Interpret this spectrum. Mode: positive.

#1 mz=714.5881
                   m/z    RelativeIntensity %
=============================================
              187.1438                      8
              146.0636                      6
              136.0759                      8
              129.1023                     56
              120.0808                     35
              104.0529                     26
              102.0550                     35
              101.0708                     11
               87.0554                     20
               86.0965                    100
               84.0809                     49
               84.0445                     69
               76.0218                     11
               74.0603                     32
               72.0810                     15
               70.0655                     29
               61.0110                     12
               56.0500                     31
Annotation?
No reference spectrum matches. Formula: undetermined. Low-mass fragments fit 136.0759 C8H10NO+, 120.0808 C8H10N+, 102.0550 C4H8NO2+, 101.0708 C4H9N2O+, 87.0554 C3H7N2O+, 86.0965 C5H12N+, 84.0809 C5H10N+, 84.0445 C4H6NO+, 74.0603 C3H8NO+, 72.0810 C4H10N+, 70.0655 C4H8N+, 56.0500 C3H6N+. Often a marker: 120.0808 (phenylalanine immonium), 86.0965 (leucine or isoleucine immonium), 84.0809 (lysine or pipecolate immonium); isomers are possible. It comes off at 4.2 min.

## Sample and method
Species: Mus musculus
Acquired on: Q Exactive
Study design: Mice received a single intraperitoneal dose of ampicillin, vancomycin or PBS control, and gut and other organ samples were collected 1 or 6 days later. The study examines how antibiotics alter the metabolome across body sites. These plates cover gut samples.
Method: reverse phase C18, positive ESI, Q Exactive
Extract: methanol-water (1:1)
Dataset: ABX 3D Mouse Plates 1-16
